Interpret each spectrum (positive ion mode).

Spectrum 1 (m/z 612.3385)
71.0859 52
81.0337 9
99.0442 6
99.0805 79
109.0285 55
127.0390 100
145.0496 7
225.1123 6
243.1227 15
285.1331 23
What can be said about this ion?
Likely formula C31H46O11 ([M+NH4]+, ion C31H50NO11+). Observed at 328 s.
Fragment ions: 285.1331 = C14H21O6+; 243.1227 = C12H19O5+; 225.1123 = C12H17O4+; 145.0496 = C6H9O4+; 127.0390 = C6H7O3+; 109.0285 = C6H5O2+; 99.0805 = C6H11O+; 99.0442 = C5H7O2+; 81.0337 = C5H5O+; 71.0859 = C5H11+

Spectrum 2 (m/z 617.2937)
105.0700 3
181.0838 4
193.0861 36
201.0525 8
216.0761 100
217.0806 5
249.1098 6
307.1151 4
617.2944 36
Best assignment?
Likely formula C31H46O11 ([M+Na]+, ion C31H46NaO11+). Another ion of the same compound would help confirm this. Observed at 328 s.
Fragment ions: 617.2944 = precursor; 249.1098 = C12H18NaO4+; 216.0761 = C11H13NaO3+•; 201.0525 = C10H10NaO3+; 193.0861 = C11H13O3+; 181.0838 = C8H14NaO3+

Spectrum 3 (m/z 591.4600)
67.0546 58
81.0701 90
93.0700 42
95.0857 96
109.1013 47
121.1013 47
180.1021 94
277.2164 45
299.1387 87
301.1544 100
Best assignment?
Likely formula C36H62O6 ([M+H]+, ion C36H63O6+). Observed at 329 s.
Ranked candidates for C36H62O6 [M+H]+: CCCCCC1OC1CC=CCCCCCCC(C(=O)O)C(CCCCCCC=CCC1OC1CCCCC)C(=O)O 0.16; other 0.84
Fragment ions: 277.2164 = C18H29O2+; 109.1013 = C8H13+; 95.0857 = C7H11+; 93.0700 = C7H9+; 81.0701 = C6H9+; 67.0546 = C5H7+

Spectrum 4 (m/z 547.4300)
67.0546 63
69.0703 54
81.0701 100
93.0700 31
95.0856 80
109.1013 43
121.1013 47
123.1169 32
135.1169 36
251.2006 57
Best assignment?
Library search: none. No formula scored well. Low-mass fragments fit 135.1169 C10H15+, 123.1169 C9H15+, 109.1013 C8H13+, 95.0856 C7H11+, 93.0700 C7H9+, 81.0701 C6H9+, 69.0703 C5H9+, 67.0546 C5H7+. Observed at 329 s.

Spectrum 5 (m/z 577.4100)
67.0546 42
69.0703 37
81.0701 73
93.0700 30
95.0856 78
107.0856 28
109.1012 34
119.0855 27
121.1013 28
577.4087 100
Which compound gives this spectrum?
Tentative composition C34H57O7+. Observed at 331 s.
Fragment ions: 577.4087 = precursor; 119.0855 = C9H11+; 109.1012 = C8H13+; 107.0856 = C8H11+; 95.0856 = C7H11+; 93.0700 = C7H9+; 81.0701 = C6H9+; 69.0703 = C5H9+; 67.0546 = C5H7+

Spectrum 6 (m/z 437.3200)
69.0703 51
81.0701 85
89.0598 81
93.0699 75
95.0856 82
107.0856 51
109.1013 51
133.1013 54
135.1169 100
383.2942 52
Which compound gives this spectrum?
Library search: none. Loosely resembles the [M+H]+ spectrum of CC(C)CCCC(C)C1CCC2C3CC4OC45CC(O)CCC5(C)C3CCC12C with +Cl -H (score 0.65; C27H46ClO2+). No formula scored well. Low-mass fragments fit 135.1169 C10H15+, 109.1013 C8H13+, 107.0856 C8H11+, 95.0856 C7H11+, 93.0699 C7H9+, 89.0598 C4H9O2+, 81.0701 C6H9+, 69.0703 C5H9+. Observed at 332 s.

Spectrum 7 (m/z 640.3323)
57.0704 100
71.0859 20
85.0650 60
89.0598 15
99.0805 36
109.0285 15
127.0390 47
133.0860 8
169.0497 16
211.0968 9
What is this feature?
Tentative composition C32H50NO12+. The call may need more than this one scan. Observed at 332 s.
Ranked candidates for C32H46O12 [M+NH4]+: thapsigargicin, CC=C(C)C(=O)OC1C(C)=C2C(C1OC(=O)CCCCC)C(C)(OC(C)=O)CC(OC(=O)CCC)C1(O)C2OC(=O)C1(C)O 0.17; CC=C(C)C(=O)OC1C(C)=C2C(C1OC(=O)CCCC)C(C)(OC(C)=O)CC(OC(=O)C(C)CC)C1(O)C2OC(=O)C1(C)O 0.03; other 0.80
Fragment ions: 211.0968 = C11H15O4+; 169.0497 = C8H9O4+; 127.0390 = C6H7O3+; 109.0285 = C6H5O2+; 99.0805 = C6H11O+; 89.0598 = C4H9O2+; 85.0650 = C5H9O+; 71.0859 = C5H11+; 57.0704 = C4H9+

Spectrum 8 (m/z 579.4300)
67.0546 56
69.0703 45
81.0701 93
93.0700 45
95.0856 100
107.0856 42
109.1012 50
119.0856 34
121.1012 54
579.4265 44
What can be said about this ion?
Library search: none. No formula scored well. Low-mass fragments fit 119.0856 C9H11+, 109.1012 C8H13+, 107.0856 C8H11+, 95.0856 C7H11+, 93.0700 C7H9+, 81.0701 C6H9+, 69.0703 C5H9+, 67.0546 C5H7+. Observed at 333 s.

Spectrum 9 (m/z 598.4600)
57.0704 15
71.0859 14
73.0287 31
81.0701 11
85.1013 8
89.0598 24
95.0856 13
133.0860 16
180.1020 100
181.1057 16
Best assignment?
Likely formula C31H64O10 ([M+H]+, ion C31H65O10+). The selected precursor is its M+1 isotope peak. Observed at 333 s.

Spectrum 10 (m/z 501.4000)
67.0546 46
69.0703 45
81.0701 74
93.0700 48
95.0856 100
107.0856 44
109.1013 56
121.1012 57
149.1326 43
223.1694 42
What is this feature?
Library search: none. Formula candidates: C26H53N4O5+, score 0.09. Low-mass fragments fit 149.1326 C11H17+, 109.1013 C8H13+, 107.0856 C8H11+, 95.0856 C7H11+, 93.0700 C7H9+, 81.0701 C6H9+, 69.0703 C5H9+, 67.0546 C5H7+. Observed at 334 s.

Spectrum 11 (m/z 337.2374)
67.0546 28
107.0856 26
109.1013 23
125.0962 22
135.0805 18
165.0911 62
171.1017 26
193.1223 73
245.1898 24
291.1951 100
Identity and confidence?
Tentatively the lipid FA 18:4;O2 ethyl ester (C20H32O4, [M+H]+). Observed at 334 s.
Fragment ions: 291.1951 = C18H27O3+; 245.1898 = C17H25O+; 193.1223 = C12H17O2+; 171.1017 = C9H15O3+; 165.0911 = C10H13O2+; 135.0805 = C9H11O+; 125.0962 = C8H13O+; 109.1013 = C8H13+; 107.0856 = C8H11+; 67.0546 = C5H7+

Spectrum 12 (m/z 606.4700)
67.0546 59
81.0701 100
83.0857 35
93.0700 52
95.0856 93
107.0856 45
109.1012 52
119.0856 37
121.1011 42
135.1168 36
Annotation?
Tentatively the lipid FA 18:3;O (C18H30O3, [2M+NH4]+). Another ion of the same compound would help confirm this. Observed at 334 s.
Fragment ions: 135.1168 = C10H15+; 119.0856 = C9H11+; 109.1012 = C8H13+; 107.0856 = C8H11+; 95.0856 = C7H11+; 93.0700 = C7H9+; 83.0857 = C6H11+; 81.0701 = C6H9+; 67.0546 = C5H7+

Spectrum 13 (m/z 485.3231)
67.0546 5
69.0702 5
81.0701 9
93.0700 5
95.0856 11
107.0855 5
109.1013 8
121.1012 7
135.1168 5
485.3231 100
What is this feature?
Tentative composition C30H45O5+. This scan alone may not settle the call. Observed at 334 s.
Fragment ions: 485.3231 = precursor; 135.1168 = C10H15+; 109.1013 = C8H13+; 107.0855 = C8H11+; 95.0856 = C7H11+; 93.0700 = C7H9+; 81.0701 = C6H9+; 69.0702 = C5H9+; 67.0546 = C5H7+

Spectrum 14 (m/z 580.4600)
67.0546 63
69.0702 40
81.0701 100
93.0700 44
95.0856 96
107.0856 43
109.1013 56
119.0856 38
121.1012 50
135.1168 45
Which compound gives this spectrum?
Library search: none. Formula candidates: C34H62NO6+, score 0.25. Low-mass fragments fit 135.1168 C10H15+, 119.0856 C9H11+, 109.1013 C8H13+, 107.0856 C8H11+, 95.0856 C7H11+, 93.0700 C7H9+, 81.0701 C6H9+, 69.0702 C5H9+, 67.0546 C5H7+. Observed at 334 s.

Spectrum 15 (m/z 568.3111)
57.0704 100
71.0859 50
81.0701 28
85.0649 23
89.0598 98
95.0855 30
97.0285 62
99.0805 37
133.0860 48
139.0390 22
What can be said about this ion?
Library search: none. Formula candidates: C29H46NO10+, score 0.31. Low-mass fragments fit 95.0855 C7H11+, 89.0598 C4H9O2+, 81.0701 C6H9+, 71.0859 C5H11+, 57.0704 C4H9+. Observed at 336 s.

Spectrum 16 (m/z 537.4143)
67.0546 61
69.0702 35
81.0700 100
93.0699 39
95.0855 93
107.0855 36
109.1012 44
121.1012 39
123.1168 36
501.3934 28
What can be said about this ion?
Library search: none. No formula scored well. Losses from the precursor: 2 H2O to 501.3934. Low-mass fragments fit 123.1168 C9H15+, 109.1012 C8H13+, 107.0855 C8H11+, 95.0855 C7H11+, 93.0699 C7H9+, 81.0700 C6H9+, 69.0702 C5H9+, 67.0546 C5H7+. Observed at 336 s.

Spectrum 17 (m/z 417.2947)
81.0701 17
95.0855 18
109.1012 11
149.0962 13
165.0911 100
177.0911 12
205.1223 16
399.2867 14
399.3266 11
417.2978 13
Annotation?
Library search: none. Formula candidates: C21H41N2O6+, score 0.68. Top candidate: [M+H]+ of C21H40N2O6. Assuming C21H41N2O6+: main product ions: 399.2867 C21H39N2O5+, 205.1223 C13H17O2+, 177.0911 C11H13O2+, 165.0911 C10H13O2+, 149.0962 C10H13O+, 109.1012 C8H13+, 95.0855 C7H11+, 81.0701 C6H9+. Observed at 336 s.

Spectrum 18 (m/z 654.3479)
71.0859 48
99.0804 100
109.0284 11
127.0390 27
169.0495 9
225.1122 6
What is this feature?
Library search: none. Formula candidates: C33H52NO12+, score 0.20. Low-mass fragments fit 71.0859 C5H11+. Observed at 336 s.

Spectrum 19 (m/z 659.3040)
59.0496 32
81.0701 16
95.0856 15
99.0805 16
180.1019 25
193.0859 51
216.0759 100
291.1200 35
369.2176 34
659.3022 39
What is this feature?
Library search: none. No formula scored well. Low-mass fragments fit 95.0856 C7H11+, 81.0701 C6H9+, 59.0496 C3H7O+. Observed at 337 s.

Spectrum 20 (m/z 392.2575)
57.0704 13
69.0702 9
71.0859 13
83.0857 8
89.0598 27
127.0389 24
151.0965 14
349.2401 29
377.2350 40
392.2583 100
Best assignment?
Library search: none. Formula candidates: C18H38N3O4S+, score 0.18. Low-mass fragments fit 89.0598 C4H9O2+, 83.0857 C6H11+, 71.0859 C5H11+, 69.0702 C5H9+, 57.0704 C4H9+. Observed at 337 s.

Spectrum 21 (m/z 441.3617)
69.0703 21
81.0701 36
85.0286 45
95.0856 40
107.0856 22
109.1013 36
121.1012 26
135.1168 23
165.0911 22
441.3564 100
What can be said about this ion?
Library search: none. No formula scored well. Low-mass fragments fit 135.1168 C10H15+, 109.1013 C8H13+, 107.0856 C8H11+, 95.0856 C7H11+, 85.0286 C4H5O2+, 81.0701 C6H9+, 69.0703 C5H9+. Observed at 337 s.

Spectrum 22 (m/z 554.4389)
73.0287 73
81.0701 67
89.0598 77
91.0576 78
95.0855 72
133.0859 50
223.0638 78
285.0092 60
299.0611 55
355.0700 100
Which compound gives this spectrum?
Likely formula C32H56O6 ([M+NH4]+, ion C32H60NO6+). This scan alone may not settle the call. Observed at 338 s.
Fragment ions: 95.0855 = C7H11+; 81.0701 = C6H9+; 73.0287 = C3H5O2+

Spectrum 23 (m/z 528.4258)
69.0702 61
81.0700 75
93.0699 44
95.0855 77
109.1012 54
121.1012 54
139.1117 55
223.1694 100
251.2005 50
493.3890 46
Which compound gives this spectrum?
Likely formula C30H54O6 ([M+NH4]+, ion C30H58NO6+). This scan alone may not settle the call. Observed at 338 s.
Fragment ions: 493.3890 = C30H53O5+; 251.2005 = C16H27O2+; 223.1694 = C14H23O2+; 139.1117 = C9H15O+; 109.1012 = C8H13+; 95.0855 = C7H11+; 93.0699 = C7H9+; 81.0700 = C6H9+; 69.0702 = C5H9+

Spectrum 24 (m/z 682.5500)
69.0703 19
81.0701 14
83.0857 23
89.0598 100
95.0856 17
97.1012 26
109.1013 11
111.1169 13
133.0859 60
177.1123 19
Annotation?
[M+NH4]+ of C36H72O10; a weak lead is CCCCCCCCC=CCCCCCCCCOCCOCCOCCOCCOCCOCCOCCOCCOCCO or something close to it. Observed at 339 s.
Ranked candidates for C36H72O10 [M+NH4]+: CCCCCCCCC=CCCCCCCCCOCCOCCOCCOCCOCCOCCOCCOCCOCCO 0.58; other 0.42
Fragment ions: 111.1169 = C8H15+; 109.1013 = C8H13+; 97.1012 = C7H13+; 95.0856 = C7H11+; 83.0857 = C6H11+; 81.0701 = C6H9+; 69.0703 = C5H9+

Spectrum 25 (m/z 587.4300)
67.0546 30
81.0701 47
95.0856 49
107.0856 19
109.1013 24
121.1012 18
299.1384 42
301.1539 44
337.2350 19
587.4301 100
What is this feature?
Likely formula C34H60O6 ([M+Na]+, ion C34H60NaO6+). Another ion of the same compound would help confirm this. Observed at 340 s.
Fragment ions: 587.4301 = precursor; 337.2350 = C18H34NaO4+; 109.1013 = C8H13+; 107.0856 = C8H11+; 95.0856 = C7H11+; 81.0701 = C6H9+; 67.0546 = C5H7+

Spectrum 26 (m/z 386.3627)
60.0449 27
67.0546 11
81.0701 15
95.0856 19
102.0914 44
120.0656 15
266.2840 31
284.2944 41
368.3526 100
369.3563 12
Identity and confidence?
Likely the lipid Cer 23:0;O2 (C23H47NO3, [M+H]+). Observed at 341 s.
Fragment ions: 368.3526 = C23H46NO2+; 284.2944 = C18H38NO+; 266.2840 = C18H36N+; 120.0656 = C4H10NO3+; 102.0914 = C5H12NO+; 95.0856 = C7H11+; 81.0701 = C6H9+; 67.0546 = C5H7+; 60.0449 = C2H6NO+

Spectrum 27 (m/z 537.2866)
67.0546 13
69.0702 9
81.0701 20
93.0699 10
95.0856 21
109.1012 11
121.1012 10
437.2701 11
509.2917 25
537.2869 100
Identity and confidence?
Likely formula C33H36N4O3 ([M+H]+, ion C33H37N4O3+). Observed at 341 s.
Fragment ions: 537.2869 = precursor; 509.2917 = C32H37N4O2+; 437.2701 = C29H33N4+; 109.1012 = C8H13+; 95.0856 = C7H11+; 93.0699 = C7H9+; 81.0701 = C6H9+; 69.0702 = C5H9+; 67.0546 = C5H7+

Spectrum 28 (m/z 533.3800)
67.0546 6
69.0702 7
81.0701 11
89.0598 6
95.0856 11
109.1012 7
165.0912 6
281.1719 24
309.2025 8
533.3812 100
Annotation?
Tentative composition C30H54NaO6+. Another ion of the same compound would help confirm this. Observed at 342 s.
Fragment ions: 533.3812 = precursor; 309.2025 = C16H30NaO4+; 281.1719 = C14H26NaO4+; 165.0912 = C10H13O2+; 109.1012 = C8H13+; 95.0856 = C7H11+; 81.0701 = C6H9+; 69.0702 = C5H9+; 67.0546 = C5H7+

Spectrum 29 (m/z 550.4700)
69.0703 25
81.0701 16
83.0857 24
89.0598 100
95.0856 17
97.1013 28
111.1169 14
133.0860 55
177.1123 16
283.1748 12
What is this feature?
[M+NH4]+ of C30H60O7; a weak lead is CCCCCCCCC=CCCCCCCCCOCCOCCOCCOCCOCCOCCO or something close to it. Likely class: Organooxygen compounds. Observed at 342 s.
Ranked candidates for C30H60O7 [M+NH4]+: CCCCCCCCC=CCCCCCCCCOCCOCCOCCOCCOCCOCCO 0.61; other 0.39
Fragment ions: 283.1748 = C12H27O7+; 111.1169 = C8H15+; 97.1013 = C7H13+; 95.0856 = C7H11+; 83.0857 = C6H11+; 81.0701 = C6H9+; 69.0703 = C5H9+

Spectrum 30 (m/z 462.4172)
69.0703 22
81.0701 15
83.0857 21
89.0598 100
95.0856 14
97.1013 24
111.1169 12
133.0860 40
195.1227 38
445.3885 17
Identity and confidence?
[M+NH4]+ of C26H52O5; a weak lead is 2-[2-[2-(2-octadec-9-enoxyethoxy)ethoxy]ethoxy]ethanol, CCCCCCCCC=CCCCCCCCCOCCOCCOCCOCCO or something close to it. Likely class: Organooxygen compounds. Observed at 342 s.
Ranked candidates for C26H52O5 [M+NH4]+: 2-[2-[2-(2-octadec-9-enoxyethoxy)ethoxy]ethoxy]ethanol, CCCCCCCCC=CCCCCCCCCOCCOCCOCCOCCO 0.60; other 0.40
Fragment ions: 445.3885 = C26H53O5+; 195.1227 = C8H19O5+; 111.1169 = C8H15+; 97.1013 = C7H13+; 95.0856 = C7H11+; 83.0857 = C6H11+; 81.0701 = C6H9+; 69.0703 = C5H9+

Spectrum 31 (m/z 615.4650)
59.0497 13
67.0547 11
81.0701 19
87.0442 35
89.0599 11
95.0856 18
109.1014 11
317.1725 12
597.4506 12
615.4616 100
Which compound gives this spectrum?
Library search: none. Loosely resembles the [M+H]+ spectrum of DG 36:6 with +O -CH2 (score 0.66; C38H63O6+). No formula scored well. Low-mass fragments fit 109.1014 C8H13+, 95.0856 C7H11+, 89.0599 C4H9O2+, 87.0442 C4H7O2+, 81.0701 C6H9+, 67.0547 C5H7+, 59.0497 C3H7O+. Observed at 343 s.

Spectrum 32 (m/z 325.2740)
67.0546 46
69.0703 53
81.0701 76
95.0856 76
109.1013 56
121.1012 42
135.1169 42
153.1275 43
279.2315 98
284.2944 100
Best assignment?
Ion formula C20H37O3+; adduct and structure open. This scan alone may not settle the call. Observed at 343 s.
Fragment ions: 279.2315 = C18H31O2+; 153.1275 = C10H17O+; 135.1169 = C10H15+; 109.1013 = C8H13+; 95.0856 = C7H11+; 81.0701 = C6H9+; 69.0703 = C5H9+; 67.0546 = C5H7+

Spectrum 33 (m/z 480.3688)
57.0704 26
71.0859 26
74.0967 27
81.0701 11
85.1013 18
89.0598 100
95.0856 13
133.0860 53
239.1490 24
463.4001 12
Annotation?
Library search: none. No formula scored well. Low-mass fragments fit 95.0856 C7H11+, 89.0598 C4H9O2+, 85.1013 C6H13+, 81.0701 C6H9+, 74.0967 C4H12N+, 71.0859 C5H11+, 57.0704 C4H9+. Observed at 343 s.

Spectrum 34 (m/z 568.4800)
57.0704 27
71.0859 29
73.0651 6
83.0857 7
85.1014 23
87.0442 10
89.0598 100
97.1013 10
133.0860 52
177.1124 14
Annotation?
[M+NH4]+ of C30H62O8; a weak lead is CCCCCCCCCCCCCCCCOCCOCCOCCOCCOCCOCCOCCO or something close to it. Observed at 344 s.
Ranked candidates for C30H62O8 [M+NH4]+: CCCCCCCCCCCCCCCCOCCOCCOCCOCCOCCOCCOCCO 0.64; other 0.36
Fragment ions: 97.1013 = C7H13+; 87.0442 = C4H7O2+; 85.1014 = C6H13+; 83.0857 = C6H11+; 73.0651 = C4H9O+; 71.0859 = C5H11+; 57.0704 = C4H9+

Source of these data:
MS platform: Q Exactive
Method: C18 positive ESI, Q Exactive
Run type: blank
Title: Amerindians UrbanizationGradient
Keywords: feces, urine, skin, urban
MassIVE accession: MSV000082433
